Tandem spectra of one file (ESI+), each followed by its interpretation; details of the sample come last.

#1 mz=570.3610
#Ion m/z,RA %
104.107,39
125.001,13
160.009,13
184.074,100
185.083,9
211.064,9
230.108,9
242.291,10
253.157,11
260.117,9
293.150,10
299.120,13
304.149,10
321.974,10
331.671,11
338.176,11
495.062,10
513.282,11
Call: Tentative composition C30H53NO7P+. A better scan would help confirm this. Confidence 0.90. It comes off at 6.6 min.
Peak assignments: 338.176 C14H29NO6P+ | 293.150 C13H26O5P+ | 125.001 C2H6O4P+ | 104.107 C5H14NO+

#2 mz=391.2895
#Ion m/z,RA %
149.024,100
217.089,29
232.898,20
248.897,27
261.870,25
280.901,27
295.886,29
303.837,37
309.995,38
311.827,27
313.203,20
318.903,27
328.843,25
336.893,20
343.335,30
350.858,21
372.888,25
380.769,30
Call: Tentative composition C24H39O4+. A better scan would help confirm this. Much of the strong signal is not assigned to this ion. It comes off at 3.2 min.

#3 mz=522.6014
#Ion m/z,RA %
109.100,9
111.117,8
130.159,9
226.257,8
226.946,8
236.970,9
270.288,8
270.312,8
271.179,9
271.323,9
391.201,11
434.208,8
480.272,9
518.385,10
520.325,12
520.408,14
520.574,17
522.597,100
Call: Tentative composition C36H76N+. A better scan would help confirm this. It comes off at 10.7 min.

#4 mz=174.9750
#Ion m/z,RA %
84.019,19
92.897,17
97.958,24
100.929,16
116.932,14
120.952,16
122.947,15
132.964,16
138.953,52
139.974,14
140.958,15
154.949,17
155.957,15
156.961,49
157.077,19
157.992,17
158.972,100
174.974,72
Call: Likely inorganic or metal-containing ion. A better scan would help confirm this. Confidence 0.66. It comes off at 2.9 min.

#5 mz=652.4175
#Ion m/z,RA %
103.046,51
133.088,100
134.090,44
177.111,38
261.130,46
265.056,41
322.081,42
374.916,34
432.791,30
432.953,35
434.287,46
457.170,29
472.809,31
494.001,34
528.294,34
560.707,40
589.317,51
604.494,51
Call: Tentative composition C28H62NO15+. A better scan would help confirm this. Much of the strong signal is not assigned to this ion. It comes off at 4.1 min.

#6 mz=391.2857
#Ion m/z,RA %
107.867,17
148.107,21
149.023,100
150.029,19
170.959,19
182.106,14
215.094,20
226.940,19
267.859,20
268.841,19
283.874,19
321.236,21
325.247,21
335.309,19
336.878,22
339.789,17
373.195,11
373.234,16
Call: Tentative composition C24H39O4+. A better scan would help confirm this. Much of the strong signal is not assigned to this ion. It comes off at 1.6 min.

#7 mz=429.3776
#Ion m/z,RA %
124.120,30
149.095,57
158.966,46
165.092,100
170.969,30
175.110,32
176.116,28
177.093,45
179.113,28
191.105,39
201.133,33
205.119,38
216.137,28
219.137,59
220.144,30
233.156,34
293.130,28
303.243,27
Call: Tentative composition C29H49O2+. A better scan would help confirm this. Much of the strong signal is not assigned to this ion. It comes off at 10.9 min.

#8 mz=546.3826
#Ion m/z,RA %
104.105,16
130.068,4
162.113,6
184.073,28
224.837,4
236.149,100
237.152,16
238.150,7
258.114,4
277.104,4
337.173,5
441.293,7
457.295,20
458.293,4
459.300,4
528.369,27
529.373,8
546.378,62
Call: Tentatively the lipid LDGTS 22:6 (C32H51NO6, [M+H]+). Confidence 0.58. It comes off at 6.7 min.
Peak assignments: 546.378 precursor | 528.369 C32H50NO5+ loss of H2O | 457.295 C28H41O5+ loss of C4H11NO | 258.114 C15H16NO3+ | 236.149 C10H22NO5+ | 162.113 C7H16NO3+ | 104.105 C5H14NO+

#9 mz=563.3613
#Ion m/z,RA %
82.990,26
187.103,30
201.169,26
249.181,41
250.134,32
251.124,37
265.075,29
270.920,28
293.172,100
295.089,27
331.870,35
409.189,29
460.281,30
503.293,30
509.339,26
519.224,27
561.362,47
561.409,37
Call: Tentative composition C30H52NaO8+. A better scan would help confirm this. It comes off at 7.3 min.

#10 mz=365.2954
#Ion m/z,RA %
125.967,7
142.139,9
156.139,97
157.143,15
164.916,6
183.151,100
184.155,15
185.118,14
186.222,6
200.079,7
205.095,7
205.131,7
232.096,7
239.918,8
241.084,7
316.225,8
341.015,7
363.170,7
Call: Tentative composition C20H37N4O2+. This ion alone may not settle the call. Confidence 0.68. It comes off at 4.2 min.
Peak assignments: 205.131 C12H17N2O+ | 186.222 C12H28N+ | 183.151 C10H19N2O+ | 156.139 C9H18NO+

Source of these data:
Organisms in the study include: Acropora, Porites
Mass spectrometer: maXis
Run details: transect sample: D; setting: Starbuck island; method: maXis qTOF positive mode; extract: 70% methanol; material: coral or algae tissue disc
Dataset: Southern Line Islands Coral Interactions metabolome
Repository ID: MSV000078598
